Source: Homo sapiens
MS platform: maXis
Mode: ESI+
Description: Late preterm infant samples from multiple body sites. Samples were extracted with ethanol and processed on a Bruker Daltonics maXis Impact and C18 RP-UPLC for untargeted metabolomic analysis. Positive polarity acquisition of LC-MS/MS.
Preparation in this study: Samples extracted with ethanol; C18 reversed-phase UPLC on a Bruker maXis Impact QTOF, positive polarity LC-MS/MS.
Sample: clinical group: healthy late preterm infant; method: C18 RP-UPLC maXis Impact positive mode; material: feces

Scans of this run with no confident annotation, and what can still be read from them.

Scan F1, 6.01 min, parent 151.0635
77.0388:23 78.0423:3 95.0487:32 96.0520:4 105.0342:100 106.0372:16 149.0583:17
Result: Likely formula C6H6N4O ([M+H]+, ion C6H7N4O+). A better scan would help confirm this.

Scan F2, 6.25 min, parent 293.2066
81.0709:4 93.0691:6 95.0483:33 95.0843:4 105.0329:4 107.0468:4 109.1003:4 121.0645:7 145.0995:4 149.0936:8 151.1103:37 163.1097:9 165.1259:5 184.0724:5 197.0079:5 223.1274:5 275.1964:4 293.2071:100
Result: Tentative formulas, best first: C13H29N2O5+ (score 0.78, explains 79%). Top candidate: [M+H]+ of C13H28N2O5. If C13H29N2O5+: fragment formulas: 275.1964 C13H27N2O4+, 165.1259 C6H17N2O3+, 163.1097 C6H15N2O3+, 151.1103 C5H15N2O3+, 149.0936 C5H13N2O3+, 145.0995 C6H13N2O2+, 121.0645 C8H9O+, 109.1003 C8H13+, 107.0468 C2H7N2O3+, 105.0329 C7H5O+, 95.0483 C6H7O+, 93.0691 C7H9+, 81.0709 C6H9+. Neutral losses: H2O to 275.1964.

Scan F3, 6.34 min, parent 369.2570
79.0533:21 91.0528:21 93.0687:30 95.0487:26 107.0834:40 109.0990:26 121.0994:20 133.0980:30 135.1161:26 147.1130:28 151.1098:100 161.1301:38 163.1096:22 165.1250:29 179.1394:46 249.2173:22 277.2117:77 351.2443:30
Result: No confident match or formula.

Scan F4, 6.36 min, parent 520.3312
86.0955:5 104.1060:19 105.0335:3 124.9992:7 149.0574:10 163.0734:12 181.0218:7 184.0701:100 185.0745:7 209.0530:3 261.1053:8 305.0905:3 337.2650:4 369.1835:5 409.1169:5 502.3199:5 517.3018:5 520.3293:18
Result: Fragments with one fitting formula: 104.1060 C5H14NO+, 86.0955 C5H12N+. Possible markers: 104.1060 (choline).

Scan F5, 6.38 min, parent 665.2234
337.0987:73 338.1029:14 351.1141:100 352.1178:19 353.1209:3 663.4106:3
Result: Tentative formulas, best first: C35H37O13+ (score 0.12, explains 92%).

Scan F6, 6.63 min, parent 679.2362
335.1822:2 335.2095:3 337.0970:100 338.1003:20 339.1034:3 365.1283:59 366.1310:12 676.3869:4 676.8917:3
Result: Tentative formulas, best first: C36H39O13+ (score 0.12, explains 83%); C43H35O8+ (score 0.09, explains 83%).

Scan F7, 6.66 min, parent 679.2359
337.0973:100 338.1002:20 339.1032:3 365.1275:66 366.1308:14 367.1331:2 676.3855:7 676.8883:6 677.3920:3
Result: Tentative formulas, best first: C43H35O8+ (score 0.11, explains 79%).

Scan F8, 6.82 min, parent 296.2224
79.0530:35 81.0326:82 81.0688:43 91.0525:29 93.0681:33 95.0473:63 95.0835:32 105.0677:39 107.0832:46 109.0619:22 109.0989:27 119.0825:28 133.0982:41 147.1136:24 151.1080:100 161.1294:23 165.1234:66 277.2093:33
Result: Composition C17H30NO3+; not identified further. A better scan would help confirm this. Some main peaks are unassigned, so the spectrum may be mixed.

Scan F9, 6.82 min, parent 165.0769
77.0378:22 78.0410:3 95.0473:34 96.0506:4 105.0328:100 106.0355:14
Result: Tentative formulas, best first: C7H9N4O+ (score 0.82, explains 71%).

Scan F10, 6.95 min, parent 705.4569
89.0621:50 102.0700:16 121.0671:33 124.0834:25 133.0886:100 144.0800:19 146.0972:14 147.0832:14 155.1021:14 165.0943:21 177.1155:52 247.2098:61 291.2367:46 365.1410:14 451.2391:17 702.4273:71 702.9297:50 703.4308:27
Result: Fragments with one fitting formula: 89.0621 C4H9O2+. Possible markers: 89.0621 (polyethylene glycol unit).

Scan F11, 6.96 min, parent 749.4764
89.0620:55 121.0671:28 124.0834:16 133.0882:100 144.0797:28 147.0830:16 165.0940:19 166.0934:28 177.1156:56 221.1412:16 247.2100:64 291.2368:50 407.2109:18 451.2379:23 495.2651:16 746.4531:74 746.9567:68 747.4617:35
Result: Fragments with one fitting formula: 89.0620 C4H9O2+. Possible markers: 89.0620 (polyethylene glycol unit).

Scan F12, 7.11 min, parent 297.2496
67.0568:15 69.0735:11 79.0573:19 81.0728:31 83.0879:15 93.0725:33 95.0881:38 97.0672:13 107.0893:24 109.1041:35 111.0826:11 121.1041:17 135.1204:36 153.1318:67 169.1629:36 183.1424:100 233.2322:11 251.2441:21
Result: Neutral losses: CH2O2 to 251.2441. Fragments with one fitting formula: 97.0672 C6H9O+, 95.0881 C7H11+, 83.0879 C6H11+.

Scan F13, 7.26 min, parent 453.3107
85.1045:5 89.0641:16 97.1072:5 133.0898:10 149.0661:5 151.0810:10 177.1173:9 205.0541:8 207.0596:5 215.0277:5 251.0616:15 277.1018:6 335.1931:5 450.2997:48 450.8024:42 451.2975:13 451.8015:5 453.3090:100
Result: Unassigned.

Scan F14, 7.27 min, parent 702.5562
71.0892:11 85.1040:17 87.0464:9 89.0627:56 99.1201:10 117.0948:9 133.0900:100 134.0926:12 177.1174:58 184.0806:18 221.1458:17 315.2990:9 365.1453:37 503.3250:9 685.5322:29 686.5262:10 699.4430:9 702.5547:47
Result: Neutral losses: NH3 to 685.5322. Fragments with one fitting formula: 87.0464 C4H7O2+.

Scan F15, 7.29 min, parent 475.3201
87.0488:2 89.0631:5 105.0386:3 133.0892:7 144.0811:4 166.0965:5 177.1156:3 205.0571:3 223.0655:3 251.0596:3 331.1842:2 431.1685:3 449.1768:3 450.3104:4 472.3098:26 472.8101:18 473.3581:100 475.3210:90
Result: Tentative composition C27H43N2O5+. This spectrum alone may not be enough to confirm it. Some main peaks are unassigned, so the spectrum may be mixed.

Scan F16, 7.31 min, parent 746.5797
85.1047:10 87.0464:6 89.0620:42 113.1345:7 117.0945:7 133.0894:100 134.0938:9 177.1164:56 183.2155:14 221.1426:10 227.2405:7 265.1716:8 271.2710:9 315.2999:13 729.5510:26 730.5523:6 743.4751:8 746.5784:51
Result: Fragments with one fitting formula: 113.1345 C8H17+, 89.0620 C4H9O2+, 87.0464 C4H7O2+. Possible markers: 89.0620 (polyethylene glycol unit).

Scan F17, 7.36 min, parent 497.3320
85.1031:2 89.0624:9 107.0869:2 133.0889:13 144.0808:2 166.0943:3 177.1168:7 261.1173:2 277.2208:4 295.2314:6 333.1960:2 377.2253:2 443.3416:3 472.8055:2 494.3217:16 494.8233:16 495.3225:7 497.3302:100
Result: Fragments with one fitting formula: 107.0869 C8H11+, 85.1031 C6H13+.

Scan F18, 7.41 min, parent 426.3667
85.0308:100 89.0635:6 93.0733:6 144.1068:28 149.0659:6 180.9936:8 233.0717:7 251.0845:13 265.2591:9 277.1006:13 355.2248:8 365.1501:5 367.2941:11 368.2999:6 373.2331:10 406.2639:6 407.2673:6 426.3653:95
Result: Neutral losses: C3H9N to 367.2941. Fragments with one fitting formula: 85.0308 C4H5O2+.

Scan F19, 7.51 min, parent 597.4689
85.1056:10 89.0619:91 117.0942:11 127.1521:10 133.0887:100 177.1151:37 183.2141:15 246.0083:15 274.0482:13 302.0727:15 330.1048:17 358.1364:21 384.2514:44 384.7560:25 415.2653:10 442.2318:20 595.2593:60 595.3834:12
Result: Fragments with one fitting formula: 89.0619 C4H9O2+. Possible markers: 89.0619 (polyethylene glycol unit).

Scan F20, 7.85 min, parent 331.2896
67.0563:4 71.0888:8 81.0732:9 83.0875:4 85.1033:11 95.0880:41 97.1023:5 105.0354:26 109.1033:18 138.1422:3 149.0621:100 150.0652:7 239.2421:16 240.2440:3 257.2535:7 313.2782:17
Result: Neutral losses: H2O to 313.2782. Fragments with one fitting formula: 109.1033 C8H13+, 97.1023 C7H13+, 95.0880 C7H11+, 85.1033 C6H13+.

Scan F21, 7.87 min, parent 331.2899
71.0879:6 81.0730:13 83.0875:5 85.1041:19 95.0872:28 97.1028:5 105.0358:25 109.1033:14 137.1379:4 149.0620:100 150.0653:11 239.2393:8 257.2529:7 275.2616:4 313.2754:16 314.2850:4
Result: Fragments with one fitting formula: 109.1033 C8H13+, 97.1028 C7H13+, 95.0872 C7H11+, 83.0875 C6H11+, 71.0879 C5H11+.

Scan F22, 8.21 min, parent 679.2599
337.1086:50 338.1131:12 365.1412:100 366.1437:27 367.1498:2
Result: Tentative formulas, best first: C33H43O15+ (score 0.41, explains 87%); C31H44NaO15+ (score 0.09, explains 87%).

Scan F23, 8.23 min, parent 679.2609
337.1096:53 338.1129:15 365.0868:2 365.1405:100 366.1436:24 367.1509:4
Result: Tentative formulas, best first: C33H43O15+ (score 0.37, explains 90%).

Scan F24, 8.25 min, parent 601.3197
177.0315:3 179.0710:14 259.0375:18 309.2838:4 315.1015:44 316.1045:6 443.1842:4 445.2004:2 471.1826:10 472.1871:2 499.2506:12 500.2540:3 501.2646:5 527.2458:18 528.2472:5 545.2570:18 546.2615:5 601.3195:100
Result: Likely formula C28H51O10P ([M+Na]+, ion C28H51NaO10P+). A better scan would help confirm this.
Peak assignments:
309.2838 C20H37O2+
443.1842 C19H33NaO8P+
471.1826 C20H33NaO9P+
527.2458 C24H41NaO9P+ (C4H10O lost)
545.2570 C24H43NaO10P+ (C4H8 lost)
601.3195 C28H51NaO10P+ precursor

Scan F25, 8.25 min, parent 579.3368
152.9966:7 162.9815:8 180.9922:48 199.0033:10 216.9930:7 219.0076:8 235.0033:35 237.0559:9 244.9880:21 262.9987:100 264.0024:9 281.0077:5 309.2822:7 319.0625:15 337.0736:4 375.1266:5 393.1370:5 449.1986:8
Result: Tentative composition C28H52O10P+. A better scan would help confirm this.
